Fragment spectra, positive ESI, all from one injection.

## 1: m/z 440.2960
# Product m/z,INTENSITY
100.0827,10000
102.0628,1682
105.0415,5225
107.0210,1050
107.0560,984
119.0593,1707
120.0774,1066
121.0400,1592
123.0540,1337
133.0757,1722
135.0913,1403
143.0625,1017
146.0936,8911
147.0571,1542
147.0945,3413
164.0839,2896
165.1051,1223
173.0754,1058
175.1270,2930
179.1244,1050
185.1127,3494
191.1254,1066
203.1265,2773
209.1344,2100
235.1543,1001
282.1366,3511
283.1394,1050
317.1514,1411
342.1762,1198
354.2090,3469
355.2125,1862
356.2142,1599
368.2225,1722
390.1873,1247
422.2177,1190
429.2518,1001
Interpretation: Small ions: 135.0913 C8H11N2+, 133.0757 C8H9N2+. Formula: undetermined. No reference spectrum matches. RT = 1.1 min

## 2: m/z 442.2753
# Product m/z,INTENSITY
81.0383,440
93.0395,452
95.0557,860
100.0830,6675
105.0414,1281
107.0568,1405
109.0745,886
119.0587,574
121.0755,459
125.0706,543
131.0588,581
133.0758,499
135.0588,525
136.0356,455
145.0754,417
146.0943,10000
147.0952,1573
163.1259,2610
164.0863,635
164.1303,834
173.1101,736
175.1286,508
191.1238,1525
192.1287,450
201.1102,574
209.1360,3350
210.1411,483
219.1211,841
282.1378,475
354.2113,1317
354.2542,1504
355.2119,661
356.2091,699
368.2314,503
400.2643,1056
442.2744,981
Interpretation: Neutral losses: C2H2O to 400.2643. Small ions: 125.0706 C6H9N2O+. Formula: undetermined. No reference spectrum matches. RT = 1.0 min

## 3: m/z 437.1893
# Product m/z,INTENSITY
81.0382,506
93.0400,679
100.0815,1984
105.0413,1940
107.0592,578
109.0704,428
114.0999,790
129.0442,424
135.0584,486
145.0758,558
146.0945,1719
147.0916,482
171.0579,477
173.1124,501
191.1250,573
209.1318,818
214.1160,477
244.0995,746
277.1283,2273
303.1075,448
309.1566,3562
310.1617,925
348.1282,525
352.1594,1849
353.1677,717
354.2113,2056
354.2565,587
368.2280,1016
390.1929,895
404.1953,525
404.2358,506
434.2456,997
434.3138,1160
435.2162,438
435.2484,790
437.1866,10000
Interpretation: Small ions: 147.0916 C9H11N2+, 145.0758 C9H9N2+, 129.0442 C8H5N2+. Formula: undetermined. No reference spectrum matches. RT = 1.0 min

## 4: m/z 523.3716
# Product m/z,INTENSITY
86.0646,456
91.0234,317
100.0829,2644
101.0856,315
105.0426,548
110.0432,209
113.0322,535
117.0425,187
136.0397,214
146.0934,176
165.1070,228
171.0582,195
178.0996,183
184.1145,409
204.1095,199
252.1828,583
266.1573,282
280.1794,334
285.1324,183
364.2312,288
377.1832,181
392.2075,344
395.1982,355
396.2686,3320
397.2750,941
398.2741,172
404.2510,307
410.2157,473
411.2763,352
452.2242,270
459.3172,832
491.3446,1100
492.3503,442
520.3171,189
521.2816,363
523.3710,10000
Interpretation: Neutral losses: CH4O to 491.3446. Formula: undetermined. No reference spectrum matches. RT = 1.0 min

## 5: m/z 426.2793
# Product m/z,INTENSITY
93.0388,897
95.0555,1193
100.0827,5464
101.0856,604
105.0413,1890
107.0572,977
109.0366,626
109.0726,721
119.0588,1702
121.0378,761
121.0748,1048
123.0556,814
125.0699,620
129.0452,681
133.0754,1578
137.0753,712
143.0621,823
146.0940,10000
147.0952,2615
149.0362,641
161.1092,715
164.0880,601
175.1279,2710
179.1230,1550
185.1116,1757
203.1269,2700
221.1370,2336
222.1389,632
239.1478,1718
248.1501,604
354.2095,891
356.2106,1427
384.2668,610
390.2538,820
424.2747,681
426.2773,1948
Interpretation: Small ions: 133.0754 C8H9N2+, 129.0452 C8H5N2+, 123.0556 C6H7N2O+. Formula: undetermined. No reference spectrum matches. RT = 1.1 min

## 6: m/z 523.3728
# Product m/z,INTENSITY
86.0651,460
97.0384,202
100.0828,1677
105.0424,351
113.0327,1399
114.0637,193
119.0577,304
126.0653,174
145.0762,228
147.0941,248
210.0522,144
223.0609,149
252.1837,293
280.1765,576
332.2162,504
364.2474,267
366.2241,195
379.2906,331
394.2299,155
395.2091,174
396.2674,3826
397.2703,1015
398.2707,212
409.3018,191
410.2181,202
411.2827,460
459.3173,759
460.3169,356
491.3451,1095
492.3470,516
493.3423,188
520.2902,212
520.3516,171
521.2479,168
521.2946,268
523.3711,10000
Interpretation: Neutral losses: CH4O to 491.3451. Small ions: 145.0762 C9H9N2+. Formula: undetermined. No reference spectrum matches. RT = 1.0 min

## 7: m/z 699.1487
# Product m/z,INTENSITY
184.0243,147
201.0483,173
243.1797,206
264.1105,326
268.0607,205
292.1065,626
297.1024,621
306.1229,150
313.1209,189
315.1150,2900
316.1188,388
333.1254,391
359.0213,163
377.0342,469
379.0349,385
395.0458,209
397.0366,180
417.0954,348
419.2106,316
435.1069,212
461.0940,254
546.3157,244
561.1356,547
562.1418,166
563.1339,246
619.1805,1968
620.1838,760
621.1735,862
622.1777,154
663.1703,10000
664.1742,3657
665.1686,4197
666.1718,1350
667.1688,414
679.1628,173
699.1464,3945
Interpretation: Neutral losses: HCl to 663.1703, HPO3 to 619.1805. Formula: undetermined. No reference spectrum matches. RT = 1.2 min

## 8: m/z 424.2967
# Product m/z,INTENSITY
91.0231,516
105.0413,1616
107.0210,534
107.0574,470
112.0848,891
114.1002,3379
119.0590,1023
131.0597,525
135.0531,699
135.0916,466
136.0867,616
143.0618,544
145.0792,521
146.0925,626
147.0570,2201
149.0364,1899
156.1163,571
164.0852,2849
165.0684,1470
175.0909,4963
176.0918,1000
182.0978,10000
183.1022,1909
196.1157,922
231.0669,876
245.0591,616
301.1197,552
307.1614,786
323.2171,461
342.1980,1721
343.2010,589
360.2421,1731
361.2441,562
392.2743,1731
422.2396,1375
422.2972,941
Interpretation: Small ions: 146.0925 C5H12N3O2+, 136.0867 C7H10N3+. Formula: undetermined. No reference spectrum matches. RT = 0.9 min

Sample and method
Species: Moorena bouillonii
Acquired on: impact HD
Study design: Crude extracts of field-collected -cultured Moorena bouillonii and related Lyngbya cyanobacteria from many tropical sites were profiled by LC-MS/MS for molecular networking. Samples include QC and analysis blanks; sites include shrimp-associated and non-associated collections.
Material: cyanobacterial biomass
Extract: dichloromethane-methanol (2:1)
Shrimp association: shrimp
Latitude and longitude as deposited: 13.32 N, 144.65 E
Setting: Guam
Dataset: Moorena bouillonii extracts
Tags: Cyanobacterium, Moorena bouillonii
